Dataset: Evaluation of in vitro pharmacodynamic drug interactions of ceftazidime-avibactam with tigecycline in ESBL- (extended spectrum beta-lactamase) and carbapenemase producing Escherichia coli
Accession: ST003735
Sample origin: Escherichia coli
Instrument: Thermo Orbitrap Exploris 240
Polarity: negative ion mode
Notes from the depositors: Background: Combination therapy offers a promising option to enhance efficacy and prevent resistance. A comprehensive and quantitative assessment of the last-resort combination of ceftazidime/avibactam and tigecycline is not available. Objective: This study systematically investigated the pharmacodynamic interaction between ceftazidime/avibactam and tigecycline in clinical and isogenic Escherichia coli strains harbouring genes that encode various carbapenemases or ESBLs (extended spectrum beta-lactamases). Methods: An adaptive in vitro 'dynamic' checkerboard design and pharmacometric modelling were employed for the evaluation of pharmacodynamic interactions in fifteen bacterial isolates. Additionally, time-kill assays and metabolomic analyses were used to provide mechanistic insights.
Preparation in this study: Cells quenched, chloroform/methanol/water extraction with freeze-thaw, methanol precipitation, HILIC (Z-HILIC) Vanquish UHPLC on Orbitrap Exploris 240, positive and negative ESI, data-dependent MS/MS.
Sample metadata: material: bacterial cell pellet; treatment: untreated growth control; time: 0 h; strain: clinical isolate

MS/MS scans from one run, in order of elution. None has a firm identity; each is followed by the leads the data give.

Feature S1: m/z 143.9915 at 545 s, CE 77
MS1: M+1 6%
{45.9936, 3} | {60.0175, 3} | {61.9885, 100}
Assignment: Likely salt cluster ion: C2H3NO5Na-.

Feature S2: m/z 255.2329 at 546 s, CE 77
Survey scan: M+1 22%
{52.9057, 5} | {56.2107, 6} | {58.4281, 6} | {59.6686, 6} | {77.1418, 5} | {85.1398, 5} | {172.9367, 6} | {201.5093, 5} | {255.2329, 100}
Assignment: The ion is C16H31O2-. A better scan would help confirm this.

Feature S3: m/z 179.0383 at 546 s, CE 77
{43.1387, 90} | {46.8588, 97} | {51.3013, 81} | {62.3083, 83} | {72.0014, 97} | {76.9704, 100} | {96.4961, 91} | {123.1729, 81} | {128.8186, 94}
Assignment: Best ion formula, uncertain: C6H11O4S-. A better scan would help confirm this. Much of the strong signal is not assigned to this ion.

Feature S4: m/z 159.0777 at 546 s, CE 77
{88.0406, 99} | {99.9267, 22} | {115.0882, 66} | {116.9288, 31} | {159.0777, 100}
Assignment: Likely alanyl-L-alanine, CC(N)C(=O)NC(C)C(=O)O or a close isomer (C6H12N2O3, [M-H]-). Likely class: Carboxylic acids and derivatives.
Assigned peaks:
- 88.0406: C3H6NO2- (loss of C3H5NO)
- 115.0882: C5H11N2O- (loss of CO2)
- 159.0777: C6H11N2O3- precursor
Structure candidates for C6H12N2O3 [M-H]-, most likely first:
- alanyl-L-alanine, CC(N)C(=O)NC(C)C(=O)O, p=0.82
- 4-amino-2-(aminomethyl)-3-oxopentanoic acid, CC(N)C(=O)C(CN)C(=O)O, p=0.03
- not listed, p=0.15

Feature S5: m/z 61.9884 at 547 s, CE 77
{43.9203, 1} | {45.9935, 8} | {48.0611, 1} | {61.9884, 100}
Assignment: The ion is NO3-. May be an in-source fragment.

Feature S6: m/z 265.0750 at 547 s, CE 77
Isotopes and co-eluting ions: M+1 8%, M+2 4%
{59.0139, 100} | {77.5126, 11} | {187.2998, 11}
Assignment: The ion is C10H17O6S-. A better scan would help confirm this.
Assigned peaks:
- 59.0139: C2H3O2-

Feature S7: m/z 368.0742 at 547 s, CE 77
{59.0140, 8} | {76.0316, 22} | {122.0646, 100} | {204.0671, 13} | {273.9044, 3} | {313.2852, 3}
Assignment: Candidate ion formulas, none certain: C15H18N3O4S2-, score 0.33.

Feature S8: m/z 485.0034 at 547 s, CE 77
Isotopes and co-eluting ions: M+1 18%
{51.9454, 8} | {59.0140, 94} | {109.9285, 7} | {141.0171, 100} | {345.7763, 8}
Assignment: Likely salt cluster ion: C12H18O12Na4K-.

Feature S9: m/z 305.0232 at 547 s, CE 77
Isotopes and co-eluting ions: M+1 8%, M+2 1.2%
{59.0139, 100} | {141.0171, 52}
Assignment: Likely salt cluster ion: C8H12O8Na3-.

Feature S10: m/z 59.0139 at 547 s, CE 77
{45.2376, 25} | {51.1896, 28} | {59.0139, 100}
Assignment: The ion is C2H3O2-. A better scan would help confirm this.

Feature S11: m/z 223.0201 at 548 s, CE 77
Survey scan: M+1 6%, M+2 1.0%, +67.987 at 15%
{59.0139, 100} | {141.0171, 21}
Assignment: Likely salt cluster ion: C6H9O6Na2-.

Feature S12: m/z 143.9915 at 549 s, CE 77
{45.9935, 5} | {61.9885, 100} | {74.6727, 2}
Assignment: Likely salt cluster ion: C2H3NO5Na-.

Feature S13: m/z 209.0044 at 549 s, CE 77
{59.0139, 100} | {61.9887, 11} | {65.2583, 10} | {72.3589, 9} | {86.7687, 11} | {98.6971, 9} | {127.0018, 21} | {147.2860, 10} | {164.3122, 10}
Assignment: Likely salt cluster ion: C5H7O6Na2-.

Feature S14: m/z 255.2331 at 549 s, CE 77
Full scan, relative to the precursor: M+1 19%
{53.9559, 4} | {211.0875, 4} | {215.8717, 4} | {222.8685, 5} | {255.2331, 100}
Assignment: Best ion formula, uncertain: C16H31O2-.

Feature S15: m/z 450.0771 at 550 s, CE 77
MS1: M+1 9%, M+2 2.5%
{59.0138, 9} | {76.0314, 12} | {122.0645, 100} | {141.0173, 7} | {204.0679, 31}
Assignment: Candidate ion formulas, none certain: C25H15F3NO2S-, score 0.20.
